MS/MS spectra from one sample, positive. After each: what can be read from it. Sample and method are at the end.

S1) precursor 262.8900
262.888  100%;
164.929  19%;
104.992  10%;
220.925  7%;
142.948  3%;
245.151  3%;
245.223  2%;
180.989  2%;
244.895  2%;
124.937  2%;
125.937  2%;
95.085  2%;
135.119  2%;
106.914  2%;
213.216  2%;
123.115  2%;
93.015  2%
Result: Likely inorganic or metal-containing ion. (p = 0.80). Observed at 55 s.

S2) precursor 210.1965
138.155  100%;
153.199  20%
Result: Composition C12H24N3+; not identified further. A better scan would help confirm this. Some main peaks are unassigned, so the spectrum may be mixed. Observed at 74 s.

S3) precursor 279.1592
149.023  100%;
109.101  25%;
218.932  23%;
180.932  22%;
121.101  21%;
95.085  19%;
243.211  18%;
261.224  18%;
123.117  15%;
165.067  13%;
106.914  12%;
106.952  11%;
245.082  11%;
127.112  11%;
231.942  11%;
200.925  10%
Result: C16H23O4+; most likely C16H22O4 as [M+H]+. No structure assigned. (p = 0.88). Observed at 77 s.
Chance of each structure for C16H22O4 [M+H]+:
- 0.13 Dibutyl phthalate, CCCCOC(=O)c1ccccc1C(=O)OCCCC
- 0.04 Diisobutyl phthalate, CC(C)COC(=O)c1ccccc1C(=O)OCC(C)C
- 0.04 Octyl hydrogen phthalate, CCCCCCCCOC(=O)c1ccccc1C(=O)O
- 0.79 something else
Peaks:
- m/z 95.085 C7H11+
- m/z 109.101 C8H13+
- m/z 121.101 C9H13+
- m/z 123.117 C9H15+
- m/z 127.112 C8H15O+
- m/z 149.023 C8H5O3+

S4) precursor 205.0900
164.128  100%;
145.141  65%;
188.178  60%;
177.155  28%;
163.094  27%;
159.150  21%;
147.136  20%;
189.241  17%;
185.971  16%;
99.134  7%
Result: No confident formula. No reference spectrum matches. Observed at 89 s.

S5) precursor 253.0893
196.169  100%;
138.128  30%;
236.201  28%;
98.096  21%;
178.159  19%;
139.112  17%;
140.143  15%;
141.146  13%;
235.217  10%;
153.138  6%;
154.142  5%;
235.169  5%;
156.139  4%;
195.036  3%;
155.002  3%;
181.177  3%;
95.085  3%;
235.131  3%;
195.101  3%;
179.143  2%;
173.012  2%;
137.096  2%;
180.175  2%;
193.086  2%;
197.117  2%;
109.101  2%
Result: No confident formula. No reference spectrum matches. Observed at 91 s.

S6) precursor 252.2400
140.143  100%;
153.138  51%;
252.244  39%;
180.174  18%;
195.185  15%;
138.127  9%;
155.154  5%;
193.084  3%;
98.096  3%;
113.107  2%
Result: C15H30N3+; most likely C15H29N3 as [M+H]+. No structure assigned. (p = 0.76). Observed at 93 s.
Peaks:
- m/z 138.127 C9H16N+
- m/z 140.143 C9H18N+
- m/z 153.138 C9H17N2+ loss of C6H13N
- m/z 155.154 C9H19N2+ loss of C6H11N
- m/z 180.174 C12H22N+ loss of C3H8N2
- m/z 195.185 C12H23N2+ loss of C3H7N
- m/z 252.244 precursor

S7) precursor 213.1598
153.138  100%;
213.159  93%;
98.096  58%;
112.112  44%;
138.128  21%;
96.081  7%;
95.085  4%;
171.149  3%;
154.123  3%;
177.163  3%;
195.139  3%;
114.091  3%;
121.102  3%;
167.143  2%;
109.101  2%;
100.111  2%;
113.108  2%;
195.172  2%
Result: C11H21N2O2+; most likely C11H20N2O2 as [M+H]+. No structure assigned. (p = 0.89). Observed at 102 s.
Peaks:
- m/z 96.081 C6H10N+
- m/z 98.096 C6H12N+
- m/z 112.112 C7H14N+
- m/z 138.128 C9H16N+ loss of C2H5NO2
- m/z 153.138 C9H17N2+ loss of C2H4O2
- m/z 213.159 precursor

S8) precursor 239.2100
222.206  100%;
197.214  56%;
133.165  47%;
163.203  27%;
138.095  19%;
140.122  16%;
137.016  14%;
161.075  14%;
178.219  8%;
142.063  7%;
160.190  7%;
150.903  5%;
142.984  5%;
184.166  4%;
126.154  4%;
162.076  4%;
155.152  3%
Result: Ion formula probably C14H27N2O+. A better scan would help confirm this. Some main peaks are unassigned, so the spectrum may be mixed. Observed at 104 s.

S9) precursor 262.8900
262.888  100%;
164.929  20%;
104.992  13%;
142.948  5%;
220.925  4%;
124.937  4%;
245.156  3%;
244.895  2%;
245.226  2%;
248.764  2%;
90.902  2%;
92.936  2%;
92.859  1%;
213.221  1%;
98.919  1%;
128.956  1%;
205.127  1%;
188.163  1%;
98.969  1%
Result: Likely inorganic or metal-containing ion. (p = 0.80). Observed at 118 s.

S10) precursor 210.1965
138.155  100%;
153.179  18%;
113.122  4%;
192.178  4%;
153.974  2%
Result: Composition C12H24N3+; not identified further. A better scan would help confirm this. Some main peaks are unassigned, so the spectrum may be mixed. Observed at 138 s.

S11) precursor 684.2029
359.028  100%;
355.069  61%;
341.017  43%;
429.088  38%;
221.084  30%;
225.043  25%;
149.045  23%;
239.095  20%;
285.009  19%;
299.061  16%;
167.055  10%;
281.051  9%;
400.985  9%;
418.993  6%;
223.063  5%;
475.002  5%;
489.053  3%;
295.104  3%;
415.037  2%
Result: Likely siloxane background ion. (p = 0.95). Observed at 138 s.

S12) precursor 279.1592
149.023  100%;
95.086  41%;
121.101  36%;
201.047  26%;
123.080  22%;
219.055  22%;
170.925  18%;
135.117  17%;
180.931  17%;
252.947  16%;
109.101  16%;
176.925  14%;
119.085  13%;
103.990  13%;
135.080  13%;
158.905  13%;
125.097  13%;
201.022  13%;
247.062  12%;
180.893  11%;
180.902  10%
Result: C16H23O4+; most likely C16H22O4 as [M+H]+. No structure assigned. (p = 0.86). Observed at 142 s.
Chance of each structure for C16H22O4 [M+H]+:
- 0.13 Dibutyl phthalate, CCCCOC(=O)c1ccccc1C(=O)OCCCC
- 0.03 Octyl hydrogen phthalate, CCCCCCCCOC(=O)c1ccccc1C(=O)O
- 0.84 something else
Peaks:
- m/z 95.086 C7H11+
- m/z 109.101 C8H13+
- m/z 119.085 C9H11+
- m/z 121.101 C9H13+
- m/z 123.080 C8H11O+
- m/z 135.080 C9H11O+
- m/z 135.117 C10H15+
- m/z 149.023 C8H5O3+

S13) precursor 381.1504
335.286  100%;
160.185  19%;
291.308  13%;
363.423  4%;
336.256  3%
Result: Ion formula probably C14H25N2O10+. Some main peaks are unassigned, so the spectrum may be mixed. Observed at 157 s.

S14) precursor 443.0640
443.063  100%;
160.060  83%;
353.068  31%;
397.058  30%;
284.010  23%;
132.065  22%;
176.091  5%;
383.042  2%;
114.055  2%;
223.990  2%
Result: Losses from the precursor: CH2O2 to 397.058. Low-mass fragments fit 132.065 C5H10NO3+. Tentative formulas, best first: C21H16ClN2O7+ (97% of fragment height). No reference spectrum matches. Observed at 157 s.

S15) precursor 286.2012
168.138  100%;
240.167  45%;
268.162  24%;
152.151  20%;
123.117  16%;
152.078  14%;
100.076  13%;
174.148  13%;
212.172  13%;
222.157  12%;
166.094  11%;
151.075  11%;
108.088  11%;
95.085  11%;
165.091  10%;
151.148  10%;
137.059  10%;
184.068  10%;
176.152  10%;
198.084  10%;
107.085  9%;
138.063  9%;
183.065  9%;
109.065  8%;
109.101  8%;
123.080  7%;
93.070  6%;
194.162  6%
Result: Composition C15H28NO4+; not identified further. A better scan would help confirm this. (p = 0.92). Observed at 166 s.
Peaks:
- m/z 93.070 C7H9+
- m/z 95.085 C7H11+
- m/z 100.076 C5H10NO+
- m/z 107.085 C8H11+
- m/z 109.065 C7H9O+
- m/z 109.101 C8H13+
- m/z 123.080 C8H11O+
- m/z 123.117 C9H15+
- m/z 137.059 C8H9O2+
- m/z 151.075 C9H11O2+
- m/z 151.148 C11H19+
- m/z 168.138 C10H18NO+
- m/z 174.148 C9H20NO2+

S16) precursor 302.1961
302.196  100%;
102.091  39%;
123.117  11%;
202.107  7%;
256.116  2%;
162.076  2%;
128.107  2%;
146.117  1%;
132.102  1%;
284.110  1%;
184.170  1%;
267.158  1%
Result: Tentatively CC1(C)CC(OC(=O)CCC(=O)O)CC(C)(C)N1CCO or a related isomer (C15H27NO5, [M+H]+). (p = 0.50). Observed at 170 s.
Chance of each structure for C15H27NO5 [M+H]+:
- 0.30 CC1(C)CC(O)CC(C)(C)N1CCOC(=O)CCC(=O)O
- 0.30 CC1(C)CC(OC(=O)CCC(=O)O)CC(C)(C)N1CCO
- 0.40 something else
Peaks:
- m/z 102.091 C5H12NO+
- m/z 123.117 C9H15+
- m/z 162.076 C6H12NO4+
- m/z 202.107 C9H16NO4+
- m/z 302.196 precursor

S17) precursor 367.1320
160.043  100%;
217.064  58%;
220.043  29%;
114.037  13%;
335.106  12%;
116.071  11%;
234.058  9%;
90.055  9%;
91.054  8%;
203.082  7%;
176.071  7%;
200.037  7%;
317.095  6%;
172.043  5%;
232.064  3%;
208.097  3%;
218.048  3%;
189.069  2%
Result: Likely COC(=O)C(NC(=O)Cc1ccccc1)C1NC(C(=O)O)C(C)(C)S1 (C17H22N2O5S, [M+H]+). Likely class: Carboxylic acids and derivatives. (p = 0.72). Observed at 170 s.
Chance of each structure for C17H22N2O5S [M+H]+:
- 0.72 COC(=O)C(NC(=O)Cc1ccccc1)C1NC(C(=O)O)C(C)(C)S1
- 0.28 something else
Peaks:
- m/z 90.055 C3H8NO2+
- m/z 91.054 C7H7+ benzyl/tropylium
- m/z 114.037 C5H8NS+
- m/z 116.071 C5H10NO2+
- m/z 160.043 C6H10NO2S+ from *C1NC(C(=O)O)C(C)(C)S1
- m/z 172.043 C7H10NO2S+
- m/z 176.071 C10H10NO2+
- m/z 200.037 C8H10NO3S+
- m/z 203.082 C11H11N2O2+
- m/z 220.043 C11H10NO2S+
- m/z 234.058 C12H12NO2S+
- m/z 317.095 C16H17N2O3S+ loss of CH6O2
- m/z 335.106 C16H19N2O4S+ loss of CH4O

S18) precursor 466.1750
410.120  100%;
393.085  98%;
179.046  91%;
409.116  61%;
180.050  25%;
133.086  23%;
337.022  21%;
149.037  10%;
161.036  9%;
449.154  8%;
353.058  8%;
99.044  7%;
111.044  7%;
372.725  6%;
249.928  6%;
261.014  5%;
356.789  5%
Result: Ion formula probably C19H34NO8P2+. Another ion of the same compound would help confirm this. (p = 0.59). Observed at 171 s.
Peaks:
- m/z 99.044 C5H7O2+
- m/z 111.044 C6H7O2+
- m/z 133.086 C6H13O3+
- m/z 149.037 C5H10O3P+
- m/z 161.036 C6H10O3P+
- m/z 179.046 C6H12O4P+
- m/z 337.022 C11H15O8P2+
- m/z 393.085 C15H23O8P2+ loss of C4H11N
- m/z 409.116 C16H27O8P2+ loss of C3H7N

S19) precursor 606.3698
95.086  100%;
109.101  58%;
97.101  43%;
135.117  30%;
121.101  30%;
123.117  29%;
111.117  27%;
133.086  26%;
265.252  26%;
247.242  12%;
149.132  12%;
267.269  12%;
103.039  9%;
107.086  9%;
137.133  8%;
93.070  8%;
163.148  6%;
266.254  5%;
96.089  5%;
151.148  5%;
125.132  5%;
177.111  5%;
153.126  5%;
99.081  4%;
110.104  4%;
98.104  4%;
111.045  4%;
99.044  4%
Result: Low-mass fragments fit 163.148 C12H19+, 151.148 C11H19+, 149.132 C11H17+, 137.133 C10H17+, 135.117 C10H15+, 133.086 C6H13O3+, 123.117 C9H15+, 121.101 C9H13+, 111.117 C8H15+, 109.101 C8H13+, 107.086 C8H11+, 103.039 C4H7O3+, 97.101 C7H13+, 95.086 C7H11+, 93.070 C7H9+. Possible markers: 133.086 (polyethylene glycol unit). Tentative formulas, best first: C26H56NO14+ (95% of fragment height). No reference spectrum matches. Observed at 180 s.

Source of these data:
Organism: Homo sapiens
Acquired on: LTQ Orbitrap Velos
Material: primary human airway epithelial cells
Method: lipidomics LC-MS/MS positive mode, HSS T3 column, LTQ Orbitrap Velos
Treatment: icMERS-CoV infection
Time: 48 h
Project: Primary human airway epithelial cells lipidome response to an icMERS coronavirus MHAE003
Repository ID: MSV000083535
